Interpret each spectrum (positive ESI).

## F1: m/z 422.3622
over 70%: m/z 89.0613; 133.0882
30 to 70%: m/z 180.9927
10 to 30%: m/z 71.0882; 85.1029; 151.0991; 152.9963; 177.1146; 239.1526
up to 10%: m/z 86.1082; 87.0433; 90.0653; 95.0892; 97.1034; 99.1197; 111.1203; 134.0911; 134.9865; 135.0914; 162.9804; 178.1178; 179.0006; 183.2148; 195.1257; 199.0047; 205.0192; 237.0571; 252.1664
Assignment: Small ions: 89.0613 C4H9O2+, 85.1029 C6H13+. Often a marker: 89.0613 (polyethylene glycol unit); isomers are possible. It comes off at 459 s.

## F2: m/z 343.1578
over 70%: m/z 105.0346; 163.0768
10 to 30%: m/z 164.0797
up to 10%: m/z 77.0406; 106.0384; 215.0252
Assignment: Tentatively Di(propylene glycol) dibenzoate, CC(COCC(C)OC(=O)c1ccccc1)OC(=O)c1ccccc1 (C20H22O5, [M+H]+). Class: Benzene and substituted derivatives. It comes off at 488 s.
Ranked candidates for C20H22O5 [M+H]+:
  Di(propylene glycol) dibenzoate, CC(COCC(C)OC(=O)c1ccccc1)OC(=O)c1ccccc1: 0.61
  2-(2-benzoyloxypropoxy)propyl benzoate, CC(COC(=O)c1ccccc1)OCC(C)OC(=O)c1ccccc1: 0.11
  3-(3-benzoyloxypropoxy)propyl benzoate, O=C(OCCCOCCCOC(=O)c1ccccc1)c1ccccc1: 0.10
  2-(1-benzoyloxypropan-2-yloxy)propyl benzoate, CC(COC(=O)c1ccccc1)OC(C)COC(=O)c1ccccc1: 0.09
  none of these: 0.09
Peak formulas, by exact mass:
  105.0346 C7H5O+
  163.0768 C10H11O2+

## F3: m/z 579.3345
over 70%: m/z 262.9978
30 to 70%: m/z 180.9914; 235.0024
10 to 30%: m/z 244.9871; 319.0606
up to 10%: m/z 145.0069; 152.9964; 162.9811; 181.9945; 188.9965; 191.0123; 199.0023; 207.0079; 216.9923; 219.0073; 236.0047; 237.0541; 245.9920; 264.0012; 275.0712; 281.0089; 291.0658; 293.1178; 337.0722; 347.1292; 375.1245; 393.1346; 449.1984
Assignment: Best ion formula, uncertain: C28H52O10P+. This scan alone may not settle the call. It comes off at 495 s.

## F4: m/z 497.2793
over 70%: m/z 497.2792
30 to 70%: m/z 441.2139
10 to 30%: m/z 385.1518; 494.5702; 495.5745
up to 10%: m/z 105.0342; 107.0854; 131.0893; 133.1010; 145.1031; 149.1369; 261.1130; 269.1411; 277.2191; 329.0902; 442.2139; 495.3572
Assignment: Tentatively bis(2,4-ditert-butylphenyl) hydrogen phosphate, CC(C)(C)c1ccc(OP(=O)(O)Oc2ccc(C(C)(C)C)cc2C(C)(C)C)c(C(C)(C)C)c1 (C28H43O4P, [M+Na]+). Class: Organic phosphoric acids and derivatives. Another ion of the same compound would help confirm this. It comes off at 492 s.
Peak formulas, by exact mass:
  105.0342 C7H5O+
  107.0854 C8H11+
  133.1010 C10H13+
  145.1031 C11H13+
  329.0902 C16H19NaO4P+
  385.1518 C20H27NaO4P+
  441.2139 C24H35NaO4P+
  497.2792 C28H43NaO4P+ (precursor)

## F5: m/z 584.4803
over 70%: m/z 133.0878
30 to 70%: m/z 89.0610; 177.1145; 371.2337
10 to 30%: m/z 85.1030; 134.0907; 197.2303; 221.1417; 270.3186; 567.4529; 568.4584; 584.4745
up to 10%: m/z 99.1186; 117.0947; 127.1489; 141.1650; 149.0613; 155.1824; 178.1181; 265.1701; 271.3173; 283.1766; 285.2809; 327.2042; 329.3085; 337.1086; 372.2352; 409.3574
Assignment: Best ion formula, uncertain: C30H66NO9+. This scan alone may not settle the call. It comes off at 472 s.
Peak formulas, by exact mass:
  85.1030 C6H13+
  89.0610 C4H9O2+
  99.1186 C7H15+
  127.1489 C9H19+
  133.0878 C6H13O3+
  141.1650 C10H21+
  149.0613 C9H9O2+
  270.3186 C18H40N+
  283.1766 C12H27O7+
  285.2809 C18H37O2+
  327.2042 C14H31O8+
  567.4529 C30H63O9+
  584.4745 C30H66NO9+ (precursor)

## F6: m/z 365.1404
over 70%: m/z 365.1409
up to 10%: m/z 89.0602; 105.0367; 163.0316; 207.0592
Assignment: Best ion formula, uncertain: C20H22NaO5+. This scan alone may not settle the call. It comes off at 463 s.

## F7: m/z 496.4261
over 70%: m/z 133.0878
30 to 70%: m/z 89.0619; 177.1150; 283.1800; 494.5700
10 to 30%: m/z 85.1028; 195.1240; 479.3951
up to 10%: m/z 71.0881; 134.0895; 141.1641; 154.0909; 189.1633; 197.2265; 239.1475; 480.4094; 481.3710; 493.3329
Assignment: Best ion formula, uncertain: C26H58NO7+. This scan alone may not settle the call. It comes off at 475 s.
Peak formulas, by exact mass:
  85.1028 C6H13+
  141.1641 C10H21+
  189.1633 C14H21+
  195.1240 C8H19O5+
  197.2265 C14H29+
  239.1475 C10H23O6+
  479.3951 C26H55O7+

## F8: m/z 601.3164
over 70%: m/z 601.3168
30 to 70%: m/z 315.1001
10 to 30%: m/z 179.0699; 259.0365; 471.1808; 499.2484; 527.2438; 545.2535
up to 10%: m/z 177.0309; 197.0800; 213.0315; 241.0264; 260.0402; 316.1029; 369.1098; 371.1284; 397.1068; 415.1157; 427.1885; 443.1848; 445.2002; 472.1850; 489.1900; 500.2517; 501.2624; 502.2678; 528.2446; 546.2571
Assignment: Likely formula C28H51O10P ([M+Na]+, ion C28H51NaO10P+). This scan alone may not settle the call. It comes off at 495 s.
Peak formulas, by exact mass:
  427.1885 C19H33NaO7P+
  471.1808 C20H33NaO9P+
  527.2438 C24H41NaO9P+
  545.2535 C24H43NaO10P+
  601.3168 C28H51NaO10P+ (precursor)

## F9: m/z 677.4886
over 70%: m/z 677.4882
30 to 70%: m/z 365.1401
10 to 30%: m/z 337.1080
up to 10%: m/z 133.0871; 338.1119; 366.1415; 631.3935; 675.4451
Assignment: Best ion formula, uncertain: C34H70NaO11+. Another ion of the same compound would help confirm this. It comes off at 470 s.

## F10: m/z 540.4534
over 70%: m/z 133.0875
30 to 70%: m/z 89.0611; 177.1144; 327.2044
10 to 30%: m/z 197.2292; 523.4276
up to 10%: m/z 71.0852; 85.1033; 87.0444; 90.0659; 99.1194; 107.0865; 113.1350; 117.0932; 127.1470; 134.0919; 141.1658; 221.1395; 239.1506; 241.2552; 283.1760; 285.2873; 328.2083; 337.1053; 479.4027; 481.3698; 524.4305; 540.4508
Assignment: Best ion formula, uncertain: C28H62NO8+. This scan alone may not settle the call. It comes off at 473 s.
Peak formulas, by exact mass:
  71.0852 C5H11+
  107.0865 C8H11+
  283.1760 C12H27O7+
  327.2044 C14H31O8+
  481.3698 C25H53O8+
  523.4276 C28H59O8+
  540.4508 C28H62NO8+ (precursor)

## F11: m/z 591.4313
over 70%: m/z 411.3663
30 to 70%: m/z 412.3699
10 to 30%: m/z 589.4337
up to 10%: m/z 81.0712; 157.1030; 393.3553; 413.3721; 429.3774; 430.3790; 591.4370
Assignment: Likely formula C35H58O7 ([M+H]+, ion C35H59O7+). This scan alone may not settle the call. It comes off at 480 s.
Ranked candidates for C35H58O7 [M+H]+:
  CCC(CCC(C)C1CCC2C3C(=O)C=C4CC(OC5OC(CO)C(O)C(O)C5O)CCC4(C)C3CCC12C)C(C)C: 0.38
  none of these: 0.62
Peak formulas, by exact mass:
  411.3663 C29H47O+

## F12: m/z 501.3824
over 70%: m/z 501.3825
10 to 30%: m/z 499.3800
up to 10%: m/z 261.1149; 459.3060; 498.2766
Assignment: Best ion formula, uncertain: C26H54NaO7+. Another ion of the same compound would help confirm this. It comes off at 466 s.

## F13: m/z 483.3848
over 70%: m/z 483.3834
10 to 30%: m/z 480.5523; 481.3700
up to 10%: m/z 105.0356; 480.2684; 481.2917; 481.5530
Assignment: Best ion formula, uncertain: C30H52NaO3+. This scan alone may not settle the call. It comes off at 499 s.

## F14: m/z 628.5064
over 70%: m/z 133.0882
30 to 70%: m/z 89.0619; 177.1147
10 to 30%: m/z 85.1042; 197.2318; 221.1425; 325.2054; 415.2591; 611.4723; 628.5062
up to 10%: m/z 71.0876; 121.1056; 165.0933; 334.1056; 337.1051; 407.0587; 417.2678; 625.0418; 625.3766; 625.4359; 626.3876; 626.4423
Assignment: Best ion formula, uncertain: C32H70NO10+. This scan alone may not settle the call. It comes off at 478 s.
Peak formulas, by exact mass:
  415.2591 C18H39O10+
  611.4723 C32H67O10+
  628.5062 C32H70NO10+ (precursor)

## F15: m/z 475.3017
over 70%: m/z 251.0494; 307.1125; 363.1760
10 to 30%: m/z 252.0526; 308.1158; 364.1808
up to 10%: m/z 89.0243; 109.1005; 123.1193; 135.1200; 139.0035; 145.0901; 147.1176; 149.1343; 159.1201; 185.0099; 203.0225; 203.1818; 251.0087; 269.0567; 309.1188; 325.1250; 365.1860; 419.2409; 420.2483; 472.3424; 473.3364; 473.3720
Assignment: Likely formula C28H43O4P ([M+H]+, ion C28H44O4P+). Class: Organic phosphoric acids and derivatives. It comes off at 487 s.
Ranked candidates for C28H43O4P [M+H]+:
  bis(2,4-ditert-butylphenyl) hydrogen phosphate, CC(C)(C)c1ccc(OP(=O)(O)Oc2ccc(C(C)(C)C)cc2C(C)(C)C)c(C(C)(C)C)c1: 0.30
  bis(2,6-ditert-butylphenyl) hydrogen phosphate, CC(C)(C)c1cccc(C(C)(C)C)c1OP(=O)(O)Oc1c(C(C)(C)C)cccc1C(C)(C)C: 0.07
  CC(C)(C)CC(C)(C)c1ccc(OP(=O)(O)Oc2ccc(C(C)(C)CC(C)(C)C)cc2)cc1: 0.04
  bis(3,5-ditert-butylphenyl) hydrogen phosphate, CC(C)(C)c1cc(OP(=O)(O)Oc2cc(C(C)(C)C)cc(C(C)(C)C)c2)cc(C(C)(C)C)c1: 0.03
  none of these: 0.56
Peak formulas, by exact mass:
  147.1176 C11H15+
  307.1125 C16H20O4P+
  363.1760 C20H28O4P+

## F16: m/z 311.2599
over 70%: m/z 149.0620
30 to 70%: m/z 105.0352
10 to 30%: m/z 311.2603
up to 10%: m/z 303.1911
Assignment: Best ion formula, uncertain: C19H35O3+. Another ion of the same compound would help confirm this. Some main peaks are unassigned, so the spectrum may be mixed. It comes off at 463 s.

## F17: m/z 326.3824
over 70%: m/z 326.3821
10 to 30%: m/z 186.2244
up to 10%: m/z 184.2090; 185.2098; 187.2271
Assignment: Composition C22H48N+; not identified further. This scan alone may not settle the call. It comes off at 476 s.

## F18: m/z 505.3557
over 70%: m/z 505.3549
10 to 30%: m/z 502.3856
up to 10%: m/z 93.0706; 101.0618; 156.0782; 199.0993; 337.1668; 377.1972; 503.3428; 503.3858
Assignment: Small ions: 101.0618 C5H9O2+, 93.0706 C7H9+. It comes off at 485 s.

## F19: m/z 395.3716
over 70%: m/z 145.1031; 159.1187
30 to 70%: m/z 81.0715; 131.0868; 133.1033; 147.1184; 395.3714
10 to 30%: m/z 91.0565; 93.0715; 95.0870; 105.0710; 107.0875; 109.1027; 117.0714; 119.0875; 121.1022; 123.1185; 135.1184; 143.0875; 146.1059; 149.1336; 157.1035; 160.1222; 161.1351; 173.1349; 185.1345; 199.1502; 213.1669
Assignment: Best ion formula, uncertain: C29H47+. Class: Steroids and steroid derivatives. This scan alone may not settle the call. It comes off at 469 s.
Peak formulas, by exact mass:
  81.0715 C6H9+
  93.0715 C7H9+
  95.0870 C7H11+
  105.0710 C8H9+
  107.0875 C8H11+
  109.1027 C8H13+
  117.0714 C9H9+
  119.0875 C9H11+
  121.1022 C9H13+
  123.1185 C9H15+
  131.0868 C10H11+
  133.1033 C10H13+
  135.1184 C10H15+
  143.0875 C11H11+
  145.1031 C11H13+
  147.1184 C11H15+
  149.1336 C11H17+
  159.1187 C12H15+
  173.1349 C13H17+
  185.1345 C14H17+
  199.1502 C15H19+
  395.3714 C29H47+ (precursor)

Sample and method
Organism: Homo sapiens
Mass spectrometer: maXis
Preparation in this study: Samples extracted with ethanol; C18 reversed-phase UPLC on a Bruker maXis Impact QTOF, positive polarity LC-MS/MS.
Material: oral cavity swab
Clinical group: healthy late preterm infant
Method: C18 RP-UPLC maXis Impact positive mode
Repository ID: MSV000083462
